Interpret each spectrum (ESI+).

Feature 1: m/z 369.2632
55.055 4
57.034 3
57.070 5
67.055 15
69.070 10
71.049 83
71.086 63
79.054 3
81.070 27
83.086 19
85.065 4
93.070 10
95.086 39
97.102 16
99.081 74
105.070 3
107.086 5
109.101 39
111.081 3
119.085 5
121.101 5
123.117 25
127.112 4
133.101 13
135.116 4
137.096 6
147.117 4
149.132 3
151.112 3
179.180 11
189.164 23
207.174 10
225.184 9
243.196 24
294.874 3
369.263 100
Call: Best ion formula, uncertain: C21H37O5+. May be an in-source fragment. Eluted at 7.5 min.

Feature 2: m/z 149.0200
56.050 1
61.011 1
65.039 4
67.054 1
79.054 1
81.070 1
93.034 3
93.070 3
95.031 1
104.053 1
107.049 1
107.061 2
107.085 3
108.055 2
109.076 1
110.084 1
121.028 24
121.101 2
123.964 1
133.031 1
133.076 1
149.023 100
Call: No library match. Formula: undetermined. Small ions: 93.034 C6H5O+, 65.039 C5H5+. Eluted at 7.5 min.

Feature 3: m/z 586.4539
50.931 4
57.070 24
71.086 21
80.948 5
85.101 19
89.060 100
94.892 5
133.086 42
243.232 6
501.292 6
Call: Main product ions: 133.086 C6H13O3+, 89.060 C4H9O2+. [M+NH4]+ of C29H60O10; a weak lead is CCCCCCCCCCCOCCOCCOCCOCCOCCOCCOCCOCCOCCO or something close to it. Eluted at 7.5 min.
Chance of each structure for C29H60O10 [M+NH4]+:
CCCCCCCCCCCOCCOCCOCCOCCOCCOCCOCCOCCOCCO: 52%
none of these: 48%

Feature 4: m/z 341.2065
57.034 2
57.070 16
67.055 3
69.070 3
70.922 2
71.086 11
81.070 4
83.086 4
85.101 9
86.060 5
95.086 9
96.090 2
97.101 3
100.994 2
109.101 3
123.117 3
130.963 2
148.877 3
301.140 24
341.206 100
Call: Best ion formula, uncertain: C17H29N2O5+. The call may need more than this one scan. Eluted at 7.6 min.
Chance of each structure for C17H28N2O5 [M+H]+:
Perindoprilat, CCCC(NC(C)C(=O)N1C(C(=O)O)CC2CCCCC21)C(=O)O: 53%
none of these: 47%

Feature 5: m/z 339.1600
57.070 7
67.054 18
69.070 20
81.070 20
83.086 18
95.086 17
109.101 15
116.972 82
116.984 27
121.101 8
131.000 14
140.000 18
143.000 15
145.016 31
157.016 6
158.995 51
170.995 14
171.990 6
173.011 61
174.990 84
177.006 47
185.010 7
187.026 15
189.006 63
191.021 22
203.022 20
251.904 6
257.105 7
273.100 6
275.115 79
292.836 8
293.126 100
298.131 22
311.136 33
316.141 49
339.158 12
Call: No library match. Formula: undetermined. Small ions: 121.101 C9H13+, 109.101 C8H13+, 95.086 C7H11+, 83.086 C6H11+, 81.070 C6H9+, 69.070 C5H9+, 67.054 C5H7+, 57.070 C4H9+. Eluted at 7.5 min.

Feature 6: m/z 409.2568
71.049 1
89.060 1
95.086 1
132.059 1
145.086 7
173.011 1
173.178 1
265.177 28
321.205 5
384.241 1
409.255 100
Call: Fragment formulas: 321.205 C17H30NaO4+, 265.177 C14H26NaO3+, 145.086 C7H13O3+, 71.049 C4H7O+. Best ion formula, uncertain: C21H38NaO6+. Eluted at 7.4 min.

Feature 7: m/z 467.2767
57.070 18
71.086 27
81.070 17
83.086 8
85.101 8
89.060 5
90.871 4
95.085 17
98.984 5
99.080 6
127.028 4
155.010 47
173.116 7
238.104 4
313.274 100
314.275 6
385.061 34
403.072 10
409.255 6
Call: Assigned ions: 313.274 C19H37O3+, 155.010 C3H8O5P+, 71.086 C5H11+, 57.070 C4H9+. Best ion formula, uncertain: C22H44O8P+. Eluted at 7.5 min.

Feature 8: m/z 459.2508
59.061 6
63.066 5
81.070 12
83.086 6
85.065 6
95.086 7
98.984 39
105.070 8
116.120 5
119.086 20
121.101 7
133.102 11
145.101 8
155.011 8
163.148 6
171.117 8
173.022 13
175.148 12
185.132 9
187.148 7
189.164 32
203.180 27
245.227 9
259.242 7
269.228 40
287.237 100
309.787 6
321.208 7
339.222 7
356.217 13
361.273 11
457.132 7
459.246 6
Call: A weak lead: LPA 20:4, C23H39O7P, [M+H]+. Eluted at 7.5 min.

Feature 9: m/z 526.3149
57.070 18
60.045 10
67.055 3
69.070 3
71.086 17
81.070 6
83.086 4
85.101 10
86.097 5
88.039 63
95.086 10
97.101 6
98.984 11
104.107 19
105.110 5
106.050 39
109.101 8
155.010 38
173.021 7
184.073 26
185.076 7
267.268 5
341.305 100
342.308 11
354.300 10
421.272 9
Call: Assigned ions: 341.305 C21H41O3+, 184.073 C5H15NO4P+, 155.010 C3H8O5P+, 106.050 C3H8NO3+, 104.107 C5H14NO+, 88.039 C3H6NO2+. A weak lead: LPS 18:0, C24H48NO9P, [M+H]+. Eluted at 7.6 min.

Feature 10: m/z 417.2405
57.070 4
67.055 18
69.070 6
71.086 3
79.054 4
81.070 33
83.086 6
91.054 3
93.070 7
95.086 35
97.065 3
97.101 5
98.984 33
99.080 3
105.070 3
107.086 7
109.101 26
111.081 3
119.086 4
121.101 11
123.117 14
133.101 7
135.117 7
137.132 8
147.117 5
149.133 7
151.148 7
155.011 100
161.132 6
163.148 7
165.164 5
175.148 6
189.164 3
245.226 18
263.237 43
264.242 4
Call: Fragment formulas: 263.237 C18H31O+, 155.011 C3H8O5P+, 98.984 H4O4P+, 95.086 C7H11+. Best ion formula, uncertain: C21H38O6P+. Eluted at 7.4 min.
Chance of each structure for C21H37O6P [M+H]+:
CPA(18:2(9Z,12Z)/0:0), CCCCCC=CCC=CCCCCCCCC(=O)OCC1COP(=O)(O)O1: 43%
none of these: 57%

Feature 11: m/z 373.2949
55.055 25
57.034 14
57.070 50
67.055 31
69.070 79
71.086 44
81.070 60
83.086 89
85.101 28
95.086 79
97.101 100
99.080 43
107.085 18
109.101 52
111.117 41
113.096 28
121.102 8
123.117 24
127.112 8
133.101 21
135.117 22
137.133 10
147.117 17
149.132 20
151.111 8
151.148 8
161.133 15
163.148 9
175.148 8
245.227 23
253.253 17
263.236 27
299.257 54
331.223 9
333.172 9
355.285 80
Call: Likely the lipid MG 18:1;O (C21H40O5, [M+H]+). Eluted at 7.5 min.

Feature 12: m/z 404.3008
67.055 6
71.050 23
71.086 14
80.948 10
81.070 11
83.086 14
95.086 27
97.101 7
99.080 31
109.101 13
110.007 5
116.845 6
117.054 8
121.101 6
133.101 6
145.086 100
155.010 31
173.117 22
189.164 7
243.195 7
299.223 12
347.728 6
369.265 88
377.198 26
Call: Fragments: 369.265 C21H37O5+, 145.086 C7H13O3+, 99.080 C6H11O+, 95.086 C7H11+. Best ion formula, uncertain: C21H42NO6+. Eluted at 7.5 min.

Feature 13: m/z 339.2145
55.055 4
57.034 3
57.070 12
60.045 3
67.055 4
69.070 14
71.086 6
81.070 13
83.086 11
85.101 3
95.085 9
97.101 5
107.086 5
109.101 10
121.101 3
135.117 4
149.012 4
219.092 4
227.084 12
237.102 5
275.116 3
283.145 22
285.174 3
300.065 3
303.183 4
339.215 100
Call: Best ion formula, uncertain: C17H32NaO5+. May be an in-source fragment. Eluted at 7.6 min.

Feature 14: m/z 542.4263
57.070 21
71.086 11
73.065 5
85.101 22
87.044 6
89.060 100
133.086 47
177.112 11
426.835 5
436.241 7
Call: Main product ions: 133.086 C6H13O3+, 89.060 C4H9O2+. [M+NH4]+ of C27H56O9; a weak lead is CCCCCCCCCCCOCCOCCOCCOCCOCCOCCOCCOCCO or something close to it. Eluted at 7.5 min.
Chance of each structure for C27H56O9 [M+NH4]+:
CCCCCCCCCCCOCCOCCOCCOCCOCCOCCOCCOCCO: 60%
none of these: 40%

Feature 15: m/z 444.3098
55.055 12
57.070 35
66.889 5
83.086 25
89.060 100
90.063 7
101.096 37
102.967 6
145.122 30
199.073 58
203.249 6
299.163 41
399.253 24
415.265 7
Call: Fragments: 299.163 C12H28O6P+, 199.073 C6H16O5P+, 89.060 C4H9O2+. Best ion formula, uncertain: C20H47NO7P+. Eluted at 7.4 min.

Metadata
Species: Escherichia coli
Instrument: Q Exactive
Study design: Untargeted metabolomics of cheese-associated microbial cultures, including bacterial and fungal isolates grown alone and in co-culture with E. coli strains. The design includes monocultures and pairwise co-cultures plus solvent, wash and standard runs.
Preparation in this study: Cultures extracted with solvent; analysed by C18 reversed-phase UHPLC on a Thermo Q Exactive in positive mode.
Method: C18 RP-UHPLC positive, Q Exactive
Study: cheese cultures - Jan 2018
Keywords: cheese, bacteria, fungi, untargeted
